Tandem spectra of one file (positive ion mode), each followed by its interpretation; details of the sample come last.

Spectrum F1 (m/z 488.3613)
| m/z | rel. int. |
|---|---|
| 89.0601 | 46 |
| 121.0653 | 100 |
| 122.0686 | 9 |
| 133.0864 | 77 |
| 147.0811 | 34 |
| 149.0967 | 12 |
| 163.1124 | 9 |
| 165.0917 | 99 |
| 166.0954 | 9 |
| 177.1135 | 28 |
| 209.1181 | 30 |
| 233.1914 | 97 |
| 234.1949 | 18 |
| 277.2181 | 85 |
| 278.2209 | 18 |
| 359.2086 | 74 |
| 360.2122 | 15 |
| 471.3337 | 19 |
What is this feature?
Precursor loses NH3 to 471.3337. Fragments with one fitting formula: 121.0653 C8H9O+, 89.0601 C4H9O2+. Commonly read as 89.0601 (polyethylene glycol unit), though other structures fit. No formula scored well. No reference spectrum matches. tR 6.7 min.

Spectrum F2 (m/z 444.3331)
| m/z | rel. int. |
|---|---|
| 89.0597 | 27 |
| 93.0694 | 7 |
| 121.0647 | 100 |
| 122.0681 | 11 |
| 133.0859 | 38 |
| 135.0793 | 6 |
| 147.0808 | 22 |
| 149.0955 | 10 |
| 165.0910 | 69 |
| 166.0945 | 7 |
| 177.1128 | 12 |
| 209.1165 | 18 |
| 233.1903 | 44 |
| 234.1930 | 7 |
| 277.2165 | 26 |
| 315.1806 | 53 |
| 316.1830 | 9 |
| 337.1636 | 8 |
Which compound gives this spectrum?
Tentatively CC(C)(C)CC(C)(C)c1ccc(OCCOCCOCCOCCOCCO)cc1 (C24H42O6, [M+NH4]+). tR 6.7 min.
Assigned peaks: 93.0694 C7H9+ | 121.0647 C8H9O+ | 135.0793 C9H11O+ | 147.0808 C10H11O+ | 149.0955 C10H13O+ | 165.0910 C10H13O2+ | 209.1165 C12H17O3+ | 233.1903 C16H25O+ | 315.1806 C16H27O6+
Possible structures for C24H42O6 [M+NH4]+ (probability): CC(C)(C)CC(C)(C)c1ccc(OCCOCCOCCOCCOCCO)cc1 0.68 | CCCCCC(C)(C)c1ccc(OCCOCCOCCOCCOCCO)cc1 0.04 | other 0.28

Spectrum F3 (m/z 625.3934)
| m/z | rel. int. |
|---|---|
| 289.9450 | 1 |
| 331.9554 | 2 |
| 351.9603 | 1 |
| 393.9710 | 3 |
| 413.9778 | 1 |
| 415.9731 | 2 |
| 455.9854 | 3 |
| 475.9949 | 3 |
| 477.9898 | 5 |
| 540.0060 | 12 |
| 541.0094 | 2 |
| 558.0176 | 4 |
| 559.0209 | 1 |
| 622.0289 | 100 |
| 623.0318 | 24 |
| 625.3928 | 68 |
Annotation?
Ion formula C32H58NaO10+; adduct and structure open. This ion alone may not settle the call. Much of the strong signal is not assigned to this ion. tR 6.8 min.

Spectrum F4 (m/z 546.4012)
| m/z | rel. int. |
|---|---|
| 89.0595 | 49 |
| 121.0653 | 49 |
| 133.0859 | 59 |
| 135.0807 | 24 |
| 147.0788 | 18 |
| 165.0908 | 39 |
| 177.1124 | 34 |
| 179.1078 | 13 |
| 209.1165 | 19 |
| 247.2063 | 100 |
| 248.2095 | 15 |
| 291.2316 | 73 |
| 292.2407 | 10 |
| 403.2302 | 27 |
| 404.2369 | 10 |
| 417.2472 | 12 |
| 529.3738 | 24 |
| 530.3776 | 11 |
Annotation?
Tentatively CCCCCCCCCc1ccc(OCCOCCOCCOCCOCCOCCOCCO)cc1 or a related isomer (C29H52O8, [M+NH4]+). tR 6.9 min.
Assigned peaks: 121.0653 C8H9O+ | 135.0807 C9H11O+ | 165.0908 C10H13O2+ | 209.1165 C12H17O3+ | 247.2063 C17H27O+ | 291.2316 C19H31O2+ | 403.2302 C20H35O8+ | 417.2472 C21H37O8+ | 529.3738 C29H53O8+ (loss of NH3)
Possible structures for C29H52O8 [M+NH4]+ (probability): CCCCCCCCCc1ccc(OCCOCCOCCOCCOCCOCCOCCO)cc1 0.22 | CCCCCCC(C)(C)c1ccc(OCCOCCOCCOCCOCCOCCOCCO)cc1 0.18 | other 0.60

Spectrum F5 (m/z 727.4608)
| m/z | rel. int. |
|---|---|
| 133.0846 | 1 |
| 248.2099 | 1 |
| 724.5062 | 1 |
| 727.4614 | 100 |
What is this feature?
Best ion formula, uncertain: C37H68NaO12+. This ion alone may not settle the call. tR 7.0 min.

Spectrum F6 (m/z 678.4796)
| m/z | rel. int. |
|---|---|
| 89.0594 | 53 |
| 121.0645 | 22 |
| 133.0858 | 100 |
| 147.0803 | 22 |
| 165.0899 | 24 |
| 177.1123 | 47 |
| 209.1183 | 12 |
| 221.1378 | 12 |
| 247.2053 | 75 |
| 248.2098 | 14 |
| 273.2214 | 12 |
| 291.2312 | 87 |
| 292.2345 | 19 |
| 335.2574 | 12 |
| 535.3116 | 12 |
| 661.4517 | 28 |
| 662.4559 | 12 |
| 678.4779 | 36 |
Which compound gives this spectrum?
Tentatively CCCCCCCCCc1ccc(OCCOCCOCCOCCOCCOCCOCCOCCOCCOCCO)cc1 or a related isomer (C35H64O11, [M+NH4]+). tR 7.0 min.
Assigned peaks: 89.0594 C4H9O2+ | 121.0645 C8H9O+ | 147.0803 C10H11O+ | 165.0899 C10H13O2+ | 177.1123 C8H17O4+ | 221.1378 C10H21O5+ | 247.2053 C17H27O+ | 273.2214 C19H29O+ | 291.2312 C19H31O2+ | 335.2574 C21H35O3+ | 535.3116 C26H47O11+ | 661.4517 C35H65O11+ (loss of NH3) | 678.4779 C35H68NO11+ precursor
Possible structures for C35H64O11 [M+NH4]+ (probability): CCCCCCCCCc1ccc(OCCOCCOCCOCCOCCOCCOCCOCCOCCOCCO)cc1 0.27 | CCCCCCC(C)(C)c1ccc(OCCOCCOCCOCCOCCOCCOCCOCCOCCOCCO)cc1 0.16 | CC(C)CC(C)CC(C)c1ccc(OCCOCCOCCOCCOCCOCCOCCOCCOCCOCCO)cc1 0.04 | other 0.53

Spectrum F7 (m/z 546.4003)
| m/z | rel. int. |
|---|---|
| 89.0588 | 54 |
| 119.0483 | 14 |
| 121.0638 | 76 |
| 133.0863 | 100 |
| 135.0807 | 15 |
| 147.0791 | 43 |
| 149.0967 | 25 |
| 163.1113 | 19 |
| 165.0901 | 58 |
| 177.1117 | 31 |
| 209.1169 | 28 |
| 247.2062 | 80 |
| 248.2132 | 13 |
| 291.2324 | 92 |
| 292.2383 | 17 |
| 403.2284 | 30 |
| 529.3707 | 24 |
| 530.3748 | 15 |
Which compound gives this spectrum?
Tentatively CCCCCCCCCc1ccc(OCCOCCOCCOCCOCCOCCOCCO)cc1 or a related isomer (C29H52O8, [M+NH4]+). tR 7.0 min.
Assigned peaks: 119.0483 C8H7O+ | 121.0638 C8H9O+ | 135.0807 C9H11O+ | 149.0967 C10H13O+ | 163.1113 C11H15O+ | 165.0901 C10H13O2+ | 209.1169 C12H17O3+ | 247.2062 C17H27O+ | 248.2132 C17H28O+• | 291.2324 C19H31O2+ | 529.3707 C29H53O8+ (loss of NH3)
Possible structures for C29H52O8 [M+NH4]+ (probability): CCCCCCCCCc1ccc(OCCOCCOCCOCCOCCOCCOCCO)cc1 0.22 | CCCCCCC(C)(C)c1ccc(OCCOCCOCCOCCOCCOCCOCCO)cc1 0.18 | other 0.60

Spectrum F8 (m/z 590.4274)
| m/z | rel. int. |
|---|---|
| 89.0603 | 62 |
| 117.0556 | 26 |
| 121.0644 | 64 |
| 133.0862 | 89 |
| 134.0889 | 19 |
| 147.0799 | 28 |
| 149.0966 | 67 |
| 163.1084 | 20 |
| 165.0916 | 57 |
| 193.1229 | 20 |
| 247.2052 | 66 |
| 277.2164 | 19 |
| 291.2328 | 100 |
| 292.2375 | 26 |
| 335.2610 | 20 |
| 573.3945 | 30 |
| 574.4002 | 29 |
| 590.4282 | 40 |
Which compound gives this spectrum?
Tentatively CCCCCCCCCc1ccc(OCCOCCOCCOCCOCCOCCOCCOCCO)cc1 or a related isomer (C31H56O9, [M+NH4]+). tR 7.1 min.
Assigned peaks: 121.0644 C8H9O+ | 147.0799 C10H11O+ | 149.0966 C10H13O+ | 165.0916 C10H13O2+ | 193.1229 C12H17O2+ | 247.2052 C17H27O+ | 277.2164 C18H29O2+ | 291.2328 C19H31O2+ | 590.4282 C31H60NO9+ precursor
Possible structures for C31H56O9 [M+NH4]+ (probability): CCCCCCCCCc1ccc(OCCOCCOCCOCCOCCOCCOCCOCCO)cc1 0.30 | CCCCCCC(C)(C)c1ccc(OCCOCCOCCOCCOCCOCCOCCOCCO)cc1 0.20 | other 0.50

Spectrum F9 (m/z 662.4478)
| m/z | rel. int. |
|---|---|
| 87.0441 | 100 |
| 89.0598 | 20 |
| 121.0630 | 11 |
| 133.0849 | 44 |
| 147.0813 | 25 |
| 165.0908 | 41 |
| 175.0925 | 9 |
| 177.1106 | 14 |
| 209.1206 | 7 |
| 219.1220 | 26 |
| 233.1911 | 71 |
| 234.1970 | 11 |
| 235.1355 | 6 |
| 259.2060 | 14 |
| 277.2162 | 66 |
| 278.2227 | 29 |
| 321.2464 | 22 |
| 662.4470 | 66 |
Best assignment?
Tentatively CCCCCCCCc1ccc(OCCOCCOCCOCCOCCOCCOCCOCCOCCOC(C)=O)cc1 or a related isomer (C34H60O11, [M+NH4]+). tR 7.1 min.
Assigned peaks: 87.0441 C4H7O2+ | 89.0598 C4H9O2+ | 165.0908 C10H13O2+ | 219.1220 C10H19O5+ | 259.2060 C18H27O+ | 277.2162 C18H29O2+ | 278.2227 C18H30O2+• | 662.4470 C34H64NO11+ precursor
Possible structures for C34H60O11 [M+NH4]+ (probability): CCCCCCCCc1ccc(OCCOCCOCCOCCOCCOCCOCCOCCOCCOC(C)=O)cc1 0.22 | CC(=O)OCCOCCOCCOCCOCCOCCOCCOCCOCCOc1ccc(C(C)(C)CC(C)(C)C)cc1 (in silico) 0.06 | other 0.72

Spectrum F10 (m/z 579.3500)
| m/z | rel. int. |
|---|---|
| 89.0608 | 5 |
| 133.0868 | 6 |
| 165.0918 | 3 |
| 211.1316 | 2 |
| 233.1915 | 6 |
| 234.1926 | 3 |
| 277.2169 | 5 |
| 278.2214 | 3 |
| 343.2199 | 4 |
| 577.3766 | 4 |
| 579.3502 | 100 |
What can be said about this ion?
Ion formula C30H52NaO9+; adduct and structure open. This ion alone may not settle the call. tR 7.2 min.

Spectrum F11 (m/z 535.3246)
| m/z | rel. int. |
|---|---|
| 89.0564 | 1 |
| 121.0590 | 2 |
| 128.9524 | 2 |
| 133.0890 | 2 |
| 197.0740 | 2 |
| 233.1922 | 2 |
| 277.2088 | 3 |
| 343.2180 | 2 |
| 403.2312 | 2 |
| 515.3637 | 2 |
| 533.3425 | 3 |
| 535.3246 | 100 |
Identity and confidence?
Ion formula C28H48NaO8+; adduct and structure open. This scan alone may not settle the call. tR 7.2 min.

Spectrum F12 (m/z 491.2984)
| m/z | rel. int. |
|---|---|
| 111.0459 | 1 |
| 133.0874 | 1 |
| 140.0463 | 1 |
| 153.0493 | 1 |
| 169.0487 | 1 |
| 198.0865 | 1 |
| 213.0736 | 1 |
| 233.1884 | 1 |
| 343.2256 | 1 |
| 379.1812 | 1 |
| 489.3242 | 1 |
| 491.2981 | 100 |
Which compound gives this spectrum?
Best ion formula, uncertain: C26H44NaO7+. This scan alone may not settle the call. tR 7.2 min.
Assigned peaks: 140.0463 C7H8O3+• | 169.0487 C8H9O4+ | 213.0736 C8H14NaO5+ | 343.2256 C20H32NaO3+ | 491.2981 C26H44NaO7+ precursor

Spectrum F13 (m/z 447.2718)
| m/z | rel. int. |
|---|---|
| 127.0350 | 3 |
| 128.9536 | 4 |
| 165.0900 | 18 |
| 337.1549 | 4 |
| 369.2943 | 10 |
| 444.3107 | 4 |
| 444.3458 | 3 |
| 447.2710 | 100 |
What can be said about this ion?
Ion formula C24H40NaO6+; adduct and structure open. This scan alone may not settle the call. tR 7.3 min.

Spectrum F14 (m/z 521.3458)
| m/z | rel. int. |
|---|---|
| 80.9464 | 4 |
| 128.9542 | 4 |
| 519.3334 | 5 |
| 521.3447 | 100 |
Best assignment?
Ion formula C28H50NaO7+; adduct and structure open. This ion alone may not settle the call. tR 7.4 min.

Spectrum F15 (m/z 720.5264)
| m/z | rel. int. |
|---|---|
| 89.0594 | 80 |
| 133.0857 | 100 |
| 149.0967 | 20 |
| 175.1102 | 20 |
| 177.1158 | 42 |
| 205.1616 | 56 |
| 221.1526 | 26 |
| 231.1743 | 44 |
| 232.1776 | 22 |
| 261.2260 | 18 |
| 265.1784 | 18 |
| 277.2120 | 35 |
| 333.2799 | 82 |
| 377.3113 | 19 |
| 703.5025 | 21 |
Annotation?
Ion C38H74NO11+, likely [M+NH4]+ of C38H70O11; structure open. Likely class: Benzene and substituted derivatives. This scan alone may not settle the call. tR 7.6 min.
Assigned peaks: 149.0967 C10H13O+ | 221.1526 C14H21O2+ | 231.1743 C16H23O+ | 265.1784 C16H25O3+ | 333.2799 C22H37O2+

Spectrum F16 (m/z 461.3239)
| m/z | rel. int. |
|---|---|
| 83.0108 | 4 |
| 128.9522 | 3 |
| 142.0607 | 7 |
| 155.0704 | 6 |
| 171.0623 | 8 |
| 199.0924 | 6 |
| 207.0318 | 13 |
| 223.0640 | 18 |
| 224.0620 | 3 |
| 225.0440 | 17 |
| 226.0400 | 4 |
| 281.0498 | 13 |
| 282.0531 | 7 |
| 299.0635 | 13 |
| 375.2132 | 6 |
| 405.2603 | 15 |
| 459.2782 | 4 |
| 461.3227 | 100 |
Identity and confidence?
Precursor loses C4H8 to 405.2603. Fragments with one fitting formula: 155.0704 C8H11O3+, 142.0607 C5H8N3O2+. No formula scored well. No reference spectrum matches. tR 7.6 min.

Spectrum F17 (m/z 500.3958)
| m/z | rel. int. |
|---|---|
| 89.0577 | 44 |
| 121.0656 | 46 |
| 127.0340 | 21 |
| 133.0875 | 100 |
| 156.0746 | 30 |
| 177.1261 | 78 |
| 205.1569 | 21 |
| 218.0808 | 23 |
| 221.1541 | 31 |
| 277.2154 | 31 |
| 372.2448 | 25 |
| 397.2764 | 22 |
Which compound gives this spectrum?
Best ion formula, uncertain: C28H54NO6+. tR 7.6 min.

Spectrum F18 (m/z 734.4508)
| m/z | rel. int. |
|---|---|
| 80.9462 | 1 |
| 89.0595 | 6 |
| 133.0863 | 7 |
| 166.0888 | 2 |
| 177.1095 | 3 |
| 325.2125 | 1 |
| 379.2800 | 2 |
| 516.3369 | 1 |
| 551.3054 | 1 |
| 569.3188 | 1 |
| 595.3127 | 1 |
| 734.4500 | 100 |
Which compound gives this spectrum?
Fragments with one fitting formula: 89.0595 C4H9O2+. Commonly read as 89.0595 (polyethylene glycol unit), though other structures fit. No formula scored well. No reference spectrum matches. tR 8.0 min.

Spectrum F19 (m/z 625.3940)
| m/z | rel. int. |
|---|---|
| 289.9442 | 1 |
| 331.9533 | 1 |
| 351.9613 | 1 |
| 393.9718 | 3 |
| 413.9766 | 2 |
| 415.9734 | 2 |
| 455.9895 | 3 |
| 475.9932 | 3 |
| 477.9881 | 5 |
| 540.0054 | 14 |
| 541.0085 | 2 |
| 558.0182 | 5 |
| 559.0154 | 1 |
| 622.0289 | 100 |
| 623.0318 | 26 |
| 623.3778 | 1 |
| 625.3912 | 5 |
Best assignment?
Best ion formula, uncertain: C34H57O10+. The call may need more than this one scan. Much of the strong signal is not assigned to this ion. tR 8.2 min.

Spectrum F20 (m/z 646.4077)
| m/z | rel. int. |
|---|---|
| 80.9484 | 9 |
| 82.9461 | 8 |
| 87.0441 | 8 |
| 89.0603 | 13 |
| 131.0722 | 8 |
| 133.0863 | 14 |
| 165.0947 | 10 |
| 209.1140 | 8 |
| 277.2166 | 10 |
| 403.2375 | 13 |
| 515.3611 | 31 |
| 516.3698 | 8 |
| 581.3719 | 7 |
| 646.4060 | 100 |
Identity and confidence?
Fragments with one fitting formula: 89.0603 C4H9O2+, 87.0441 C4H7O2+. Commonly read as 89.0603 (polyethylene glycol unit), though other structures fit. No formula scored well. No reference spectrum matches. tR 8.7 min.

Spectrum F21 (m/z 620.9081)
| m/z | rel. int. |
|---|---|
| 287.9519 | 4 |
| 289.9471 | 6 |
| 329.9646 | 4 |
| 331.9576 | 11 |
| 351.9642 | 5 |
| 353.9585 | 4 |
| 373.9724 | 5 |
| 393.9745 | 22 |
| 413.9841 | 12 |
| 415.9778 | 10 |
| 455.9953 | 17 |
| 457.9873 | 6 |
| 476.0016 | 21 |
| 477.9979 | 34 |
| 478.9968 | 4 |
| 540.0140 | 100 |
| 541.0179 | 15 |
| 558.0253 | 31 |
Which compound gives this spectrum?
Likely inorganic or metal-containing ion. tR 8.9 min.

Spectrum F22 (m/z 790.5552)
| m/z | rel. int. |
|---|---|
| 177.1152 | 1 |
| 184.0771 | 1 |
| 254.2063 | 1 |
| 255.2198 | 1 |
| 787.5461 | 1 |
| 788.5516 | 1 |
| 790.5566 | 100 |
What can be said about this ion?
Best ion formula, uncertain: C42H81NO10P+. This scan alone may not settle the call. tR 9.1 min.

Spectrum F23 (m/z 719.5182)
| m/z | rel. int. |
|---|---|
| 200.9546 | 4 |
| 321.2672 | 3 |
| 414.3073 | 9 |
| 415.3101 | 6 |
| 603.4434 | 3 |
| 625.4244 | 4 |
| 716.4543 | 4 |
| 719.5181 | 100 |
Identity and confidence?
Best ion formula, uncertain: C44H72NaO6+. This ion alone may not settle the call. tR 9.5 min.

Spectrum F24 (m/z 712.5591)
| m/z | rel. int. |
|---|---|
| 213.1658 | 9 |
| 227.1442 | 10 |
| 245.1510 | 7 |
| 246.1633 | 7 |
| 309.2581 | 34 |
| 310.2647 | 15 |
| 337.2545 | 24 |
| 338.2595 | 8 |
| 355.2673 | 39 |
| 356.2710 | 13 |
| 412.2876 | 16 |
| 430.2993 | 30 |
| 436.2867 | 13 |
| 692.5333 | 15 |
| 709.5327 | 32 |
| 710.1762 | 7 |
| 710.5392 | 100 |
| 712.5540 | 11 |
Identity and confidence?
No formula scored well. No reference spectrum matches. tR 10.0 min.

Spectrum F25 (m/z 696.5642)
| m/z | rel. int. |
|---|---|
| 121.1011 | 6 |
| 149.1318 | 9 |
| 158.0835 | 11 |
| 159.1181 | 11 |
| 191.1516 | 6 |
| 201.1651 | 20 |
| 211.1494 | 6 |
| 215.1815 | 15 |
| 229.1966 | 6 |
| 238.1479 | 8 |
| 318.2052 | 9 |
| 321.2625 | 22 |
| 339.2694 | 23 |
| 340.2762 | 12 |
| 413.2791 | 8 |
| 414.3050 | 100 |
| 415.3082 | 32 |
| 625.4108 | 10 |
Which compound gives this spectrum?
Fragments with one fitting formula: 149.1318 C11H17+, 121.1011 C9H13+. No formula scored well. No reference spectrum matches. tR 10.0 min.

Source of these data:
Sample origin: Homo sapiens
Mass spectrometer: maXis
Study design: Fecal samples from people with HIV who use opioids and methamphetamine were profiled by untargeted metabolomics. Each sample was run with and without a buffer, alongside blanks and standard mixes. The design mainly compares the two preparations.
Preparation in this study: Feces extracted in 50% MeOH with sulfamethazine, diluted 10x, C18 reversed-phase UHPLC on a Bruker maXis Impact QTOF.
Method: C18 RP-UHPLC, Bruker maXis Impact
Clinical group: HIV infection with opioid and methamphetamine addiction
Treatment: with buffer
Material: feces
Extract: 50% methanol
Project: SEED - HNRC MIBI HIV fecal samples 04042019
